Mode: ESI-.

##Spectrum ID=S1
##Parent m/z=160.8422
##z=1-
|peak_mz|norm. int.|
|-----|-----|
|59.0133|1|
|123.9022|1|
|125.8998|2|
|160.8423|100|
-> Likely inorganic or metal-containing ion. RT 8.7 min.

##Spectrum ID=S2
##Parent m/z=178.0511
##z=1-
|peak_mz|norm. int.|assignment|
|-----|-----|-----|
|132.0457|3||
|134.0613|100|C8H8NO- (loss of CO2)|
|178.0512|64|C9H8NO3- precursor|
-> [M-H]- of C9H9NO3; a weak lead is Hippuric acid, O=C(O)CNC(=O)c1ccccc1 or something close to it. RT 8.8 min.
Possible structures for C9H9NO3 [M-H]- (probability): Hippuric acid, O=C(O)CNC(=O)c1ccccc1, p=0.35 | something else, p=0.65

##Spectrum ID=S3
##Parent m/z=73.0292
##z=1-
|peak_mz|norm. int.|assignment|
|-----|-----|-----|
|51.0029|1||
|55.0183|5|C3H3O- (loss of H2O)|
|68.0684|1||
|73.0292|100|C3H5O2- precursor|
-> Best ion formula, uncertain: C3H5O2-. RT 9.0 min.
Possible structures for C3H6O2 [M-H]- (probability): propionate, CCC(=O)O, p=0.41 | something else, p=0.59

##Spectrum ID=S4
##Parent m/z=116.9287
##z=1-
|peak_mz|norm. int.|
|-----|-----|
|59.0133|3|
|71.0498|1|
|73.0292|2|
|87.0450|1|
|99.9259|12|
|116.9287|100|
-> No formula scored well. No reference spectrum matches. RT 9.1 min.

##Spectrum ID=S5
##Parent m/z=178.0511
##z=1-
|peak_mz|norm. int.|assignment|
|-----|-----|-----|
|132.0457|3||
|134.0613|100|C8H8NO- (loss of CO2)|
|178.0512|57|C9H8NO3- precursor|
-> [M-H]- of C9H9NO3, probably Hippuric acid, O=C(O)CNC(=O)c1ccccc1. This scan alone may not settle the call. RT 9.5 min.
Possible structures for C9H9NO3 [M-H]- (probability): Hippuric acid, O=C(O)CNC(=O)c1ccccc1, p=0.87 | something else, p=0.13

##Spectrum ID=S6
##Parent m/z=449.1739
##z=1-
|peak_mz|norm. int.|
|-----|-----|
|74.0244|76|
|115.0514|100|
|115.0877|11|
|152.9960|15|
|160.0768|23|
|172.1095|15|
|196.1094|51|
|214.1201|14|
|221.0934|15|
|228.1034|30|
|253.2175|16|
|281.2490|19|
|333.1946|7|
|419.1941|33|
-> By mass alone: 172.1095 C7H14N3O2-, 115.0877 C5H11N2O-, 115.0514 C4H7N2O2-, 74.0244 C2H4NO2-. No formula scored well. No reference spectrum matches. RT 10.5 min.

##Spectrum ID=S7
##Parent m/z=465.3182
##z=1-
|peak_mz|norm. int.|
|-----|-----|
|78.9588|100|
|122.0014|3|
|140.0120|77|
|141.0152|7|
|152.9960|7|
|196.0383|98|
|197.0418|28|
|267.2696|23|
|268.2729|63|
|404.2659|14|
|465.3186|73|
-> Ion formula C23H47NO6P-; adduct and structure open. The selected precursor is its M+1 isotope peak. RT 10.7 min.

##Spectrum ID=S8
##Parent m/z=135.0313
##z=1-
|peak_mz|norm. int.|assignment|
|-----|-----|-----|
|65.0140|1||
|92.0254|37|C4H2N3- (loss of HNCO)|
|135.0314|100|C5H3N4O- precursor|
-> Likely formula C5H4N4O ([M-H]-, ion C5H3N4O-). This scan alone may not settle the call. RT 11.7 min.
Possible structures for C5H4N4O [M-H]- (probability): Hypoxanthine, Oc1ncnc2nc[nH]c12, p=0.23 | Allopurinol, Oc1ncnc2n[nH]cc12, p=0.14 | 2-Hydroxypurine, O=c1ncc2[nH]cnc2[nH]1, p=0.04 | something else, p=0.59

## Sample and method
Sample origin: Mus musculus
Instrument: Thermo Exactive Plus Orbitrap
Material: bone marrow-derived macrophages
Time: 9 h
Method: HILIC, negative mode
Genotype: wild type
Treatment: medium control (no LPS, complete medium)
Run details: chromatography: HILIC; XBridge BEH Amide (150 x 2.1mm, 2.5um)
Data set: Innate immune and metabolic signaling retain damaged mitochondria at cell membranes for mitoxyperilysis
